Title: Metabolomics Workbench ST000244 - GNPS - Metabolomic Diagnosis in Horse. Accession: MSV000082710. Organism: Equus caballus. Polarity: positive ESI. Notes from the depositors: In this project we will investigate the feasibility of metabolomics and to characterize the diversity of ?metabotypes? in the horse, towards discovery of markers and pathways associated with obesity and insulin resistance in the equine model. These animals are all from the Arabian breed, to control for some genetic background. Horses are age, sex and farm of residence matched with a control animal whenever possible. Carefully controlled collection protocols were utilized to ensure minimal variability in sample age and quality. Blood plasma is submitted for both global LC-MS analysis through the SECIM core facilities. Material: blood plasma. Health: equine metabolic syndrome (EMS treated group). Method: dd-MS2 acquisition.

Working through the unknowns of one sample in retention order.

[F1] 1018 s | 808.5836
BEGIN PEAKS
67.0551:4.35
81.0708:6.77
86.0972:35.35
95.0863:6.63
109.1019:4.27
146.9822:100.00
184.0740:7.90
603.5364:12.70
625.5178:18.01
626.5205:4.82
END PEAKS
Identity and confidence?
Likely formula C44H84NO8P ([M+Na]+, ion C44H84NNaO8P+).
Fragment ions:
  146.9822 C2H5NaO4P+
  109.1019 C8H13+
  95.0863 C7H11+
  86.0972 C5H12N+
  81.0708 C6H9+
  67.0551 C5H7+

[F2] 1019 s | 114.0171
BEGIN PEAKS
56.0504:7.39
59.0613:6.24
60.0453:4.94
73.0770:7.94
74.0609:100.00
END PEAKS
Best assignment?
Unassigned.

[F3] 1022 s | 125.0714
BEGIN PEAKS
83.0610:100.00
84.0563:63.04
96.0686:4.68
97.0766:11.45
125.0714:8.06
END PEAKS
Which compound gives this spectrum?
Likely formula C6H8N2O ([M+H]+, ion C6H9N2O+).
Ranked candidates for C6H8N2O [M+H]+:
  1-(1-methylimidazol-2-yl)ethanone, CC(=O)c1nccn1C 0.12
  something else 0.88
Fragment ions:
  125.0714 C6H9N2O+ (precursor)
  97.0766 C5H9N2+ (loss of CO)
  83.0610 C4H7N2+ (loss of C2H2O)

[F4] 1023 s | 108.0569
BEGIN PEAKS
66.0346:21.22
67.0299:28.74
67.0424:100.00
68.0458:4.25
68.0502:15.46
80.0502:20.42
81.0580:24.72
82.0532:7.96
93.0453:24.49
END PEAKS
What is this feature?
Likely formula C5H5N3 ([M+H]+, ion C5H6N3+).
Fragment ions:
  68.0502 C4H6N+ (loss of CN2)
  67.0299 C3H3N2+ (loss of C2H3N)
  66.0346 C4H4N+ (loss of CH2N2)

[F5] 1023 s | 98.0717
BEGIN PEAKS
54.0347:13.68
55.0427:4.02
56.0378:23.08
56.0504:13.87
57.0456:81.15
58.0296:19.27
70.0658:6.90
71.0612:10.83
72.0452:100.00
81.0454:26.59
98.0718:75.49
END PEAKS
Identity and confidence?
Ion formula C4H8N3+; adduct and structure open.
Fragment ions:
  98.0718 C4H8N3+ (precursor)
  81.0454 C4H5N2+ (loss of NH3)
  71.0612 C3H7N2+ (loss of HCN)
  57.0456 C2H5N2+ (loss of C2H3N)
  56.0504 C3H6N+ (loss of CH2N2)
  54.0347 C3H4N+ (loss of CH4N2)

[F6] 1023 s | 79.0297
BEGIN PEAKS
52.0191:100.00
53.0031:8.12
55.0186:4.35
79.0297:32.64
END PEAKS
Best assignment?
Likely formula C4H2N2 ([M+H]+, ion C4H3N2+).
Fragment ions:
  79.0297 C4H3N2+ (precursor)
  52.0191 C3H2N+ (loss of HCN)

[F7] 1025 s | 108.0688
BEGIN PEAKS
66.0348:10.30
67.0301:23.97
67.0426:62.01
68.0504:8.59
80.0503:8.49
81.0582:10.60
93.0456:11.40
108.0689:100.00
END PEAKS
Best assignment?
Mass differences fit HCN to 81.0582. Small ions: 80.0503 C5H6N+, 68.0504 C4H6N+, 67.0301 C3H3N2+, 66.0348 C4H4N+.

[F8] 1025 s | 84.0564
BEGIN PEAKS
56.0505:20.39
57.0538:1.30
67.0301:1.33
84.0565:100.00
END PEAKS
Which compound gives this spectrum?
Likely formula C3H5N3 ([M+H]+, ion C3H6N3+).

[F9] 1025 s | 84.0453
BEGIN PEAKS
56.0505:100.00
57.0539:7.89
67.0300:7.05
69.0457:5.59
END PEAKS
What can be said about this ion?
Likely formula C4H5NO ([M+H]+, ion C4H6NO+).
Fragment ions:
  56.0505 C3H6N+ (loss of CO)

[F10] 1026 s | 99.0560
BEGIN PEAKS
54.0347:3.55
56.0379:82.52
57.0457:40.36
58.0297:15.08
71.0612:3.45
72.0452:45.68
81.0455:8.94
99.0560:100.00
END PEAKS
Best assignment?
Best ion formula, uncertain: C4H7N2O+.
Ranked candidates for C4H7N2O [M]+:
  CC(=O)C(C)[N+]#N (in silico) 0.07
  3,5-dimethyloxadiazol-3-ium, Cc1c[n+](C)no1 0.04
  something else 0.89
Fragment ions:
  99.0560 C4H7N2O+ (precursor)
  81.0455 C4H5N2+ (loss of H2O)
  72.0452 C3H6NO+ (loss of HCN)
  71.0612 C3H7N2+ (loss of CO)
  58.0297 C2H4NO+ (loss of C2H3N)
  57.0457 C2H5N2+ (loss of C2H2O)
  54.0347 C3H4N+ (loss of CH3NO)

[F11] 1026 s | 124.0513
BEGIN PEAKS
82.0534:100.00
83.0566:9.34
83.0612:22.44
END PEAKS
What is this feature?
Likely formula C5H5N3O ([M+H]+, ion C5H6N3O+).
Ranked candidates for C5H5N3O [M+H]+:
  Pyrazinamide, NC(=O)c1cnccn1 0.16
  5-(isocyanatomethyl)-1H-imidazole, O=C=NCc1cnc[nH]1 0.03
  something else 0.81

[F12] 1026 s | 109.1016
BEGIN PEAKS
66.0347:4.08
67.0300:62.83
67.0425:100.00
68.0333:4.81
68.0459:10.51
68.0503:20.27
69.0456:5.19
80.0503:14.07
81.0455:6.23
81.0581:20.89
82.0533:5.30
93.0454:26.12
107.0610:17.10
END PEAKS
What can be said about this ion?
Best ion formula, uncertain: C8H13+. Another ion of the same compound would help confirm this. Some main peaks are unassigned, so the spectrum may be mixed.

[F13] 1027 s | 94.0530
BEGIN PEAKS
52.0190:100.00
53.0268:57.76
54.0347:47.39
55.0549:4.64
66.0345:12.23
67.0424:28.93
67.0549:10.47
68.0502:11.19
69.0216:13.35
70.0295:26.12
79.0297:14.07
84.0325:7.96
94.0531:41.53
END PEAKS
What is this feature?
Mass differences fit HCN to 67.0424. Small ions: 66.0345 C4H4N+, 54.0347 C3H4N+, 52.0190 C3H2N+.

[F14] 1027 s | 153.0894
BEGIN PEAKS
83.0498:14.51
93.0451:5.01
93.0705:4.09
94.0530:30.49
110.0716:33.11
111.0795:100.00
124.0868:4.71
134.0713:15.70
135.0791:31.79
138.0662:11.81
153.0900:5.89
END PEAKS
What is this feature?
Mass differences fit H2O to 135.0791, C2H2O to 111.0795. Small ions: 138.0662 C6H8N3O+.

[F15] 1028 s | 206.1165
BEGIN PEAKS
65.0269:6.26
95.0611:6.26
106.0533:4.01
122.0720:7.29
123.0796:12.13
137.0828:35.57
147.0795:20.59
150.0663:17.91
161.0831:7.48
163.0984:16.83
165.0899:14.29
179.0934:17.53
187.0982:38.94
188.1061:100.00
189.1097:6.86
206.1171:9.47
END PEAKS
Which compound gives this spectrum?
Mass differences fit H2O to 188.1061.

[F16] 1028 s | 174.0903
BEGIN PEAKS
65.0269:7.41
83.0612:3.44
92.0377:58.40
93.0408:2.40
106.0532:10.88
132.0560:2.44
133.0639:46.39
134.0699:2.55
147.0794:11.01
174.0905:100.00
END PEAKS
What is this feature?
Mass differences fit HCN to 147.0794.
